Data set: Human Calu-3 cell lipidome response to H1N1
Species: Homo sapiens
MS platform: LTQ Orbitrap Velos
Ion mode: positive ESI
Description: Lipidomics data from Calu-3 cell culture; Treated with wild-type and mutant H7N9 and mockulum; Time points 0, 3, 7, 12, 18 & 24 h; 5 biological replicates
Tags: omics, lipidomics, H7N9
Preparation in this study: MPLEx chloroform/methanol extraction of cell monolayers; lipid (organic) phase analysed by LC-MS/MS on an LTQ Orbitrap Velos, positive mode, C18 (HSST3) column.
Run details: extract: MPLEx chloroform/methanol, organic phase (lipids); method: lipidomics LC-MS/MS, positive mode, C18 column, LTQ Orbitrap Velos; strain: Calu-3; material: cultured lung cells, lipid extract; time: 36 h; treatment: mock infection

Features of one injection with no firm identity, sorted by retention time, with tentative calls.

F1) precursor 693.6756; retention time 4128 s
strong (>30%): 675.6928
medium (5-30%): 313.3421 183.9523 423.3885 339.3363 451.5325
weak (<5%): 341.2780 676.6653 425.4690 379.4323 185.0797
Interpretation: Ion formula probably C45H89O4+. This scan alone may not settle the call. Some main peaks are unassigned, so the spectrum may be mixed.

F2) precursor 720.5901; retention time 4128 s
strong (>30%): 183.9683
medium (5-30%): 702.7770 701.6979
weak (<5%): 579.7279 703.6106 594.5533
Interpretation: Ion formula probably C40H83NO7P+. Some main peaks are unassigned, so the spectrum may be mixed.

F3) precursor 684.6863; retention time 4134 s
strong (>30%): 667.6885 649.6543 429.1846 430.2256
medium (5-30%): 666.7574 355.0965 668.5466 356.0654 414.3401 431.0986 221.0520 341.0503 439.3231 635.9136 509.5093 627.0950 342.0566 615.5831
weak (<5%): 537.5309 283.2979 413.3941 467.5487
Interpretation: Reads as siloxane background ion. This scan alone may not settle the call.

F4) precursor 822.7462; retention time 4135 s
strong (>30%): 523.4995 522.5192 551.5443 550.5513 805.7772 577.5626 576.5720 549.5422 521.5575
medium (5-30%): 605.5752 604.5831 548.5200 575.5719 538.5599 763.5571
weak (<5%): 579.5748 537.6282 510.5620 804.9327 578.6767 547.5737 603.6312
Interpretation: Ion formula probably C51H98NO6+. What was isolated is the M+2 isotope of that ion.

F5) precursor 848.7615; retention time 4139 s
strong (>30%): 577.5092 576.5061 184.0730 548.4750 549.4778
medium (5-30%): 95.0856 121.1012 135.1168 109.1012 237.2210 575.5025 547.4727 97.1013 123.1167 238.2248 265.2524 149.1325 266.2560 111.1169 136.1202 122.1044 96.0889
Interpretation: By mass alone: 149.1325 C11H17+, 135.1168 C10H15+, 123.1167 C9H15+, 121.1012 C9H13+, 111.1169 C8H15+, 109.1012 C8H13+, 97.1013 C7H13+, 95.0856 C7H11+. No formula scored well. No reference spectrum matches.

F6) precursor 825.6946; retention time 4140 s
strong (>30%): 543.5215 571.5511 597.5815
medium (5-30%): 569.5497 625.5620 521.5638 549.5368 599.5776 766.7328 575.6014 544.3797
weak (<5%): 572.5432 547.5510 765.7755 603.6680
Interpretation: The ion is C51H94NaO6+. This scan alone may not settle the call.

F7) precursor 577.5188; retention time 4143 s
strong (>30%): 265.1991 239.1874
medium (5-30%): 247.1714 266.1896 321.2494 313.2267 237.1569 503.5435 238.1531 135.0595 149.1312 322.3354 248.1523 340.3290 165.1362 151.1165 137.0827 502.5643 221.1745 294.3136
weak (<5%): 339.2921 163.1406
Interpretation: The ion is C37H69O4+. This scan alone may not settle the call.

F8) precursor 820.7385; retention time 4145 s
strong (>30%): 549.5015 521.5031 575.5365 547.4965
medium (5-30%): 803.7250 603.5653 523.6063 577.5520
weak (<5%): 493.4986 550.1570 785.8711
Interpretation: The ion is C51H98NO6+. This scan alone may not settle the call.
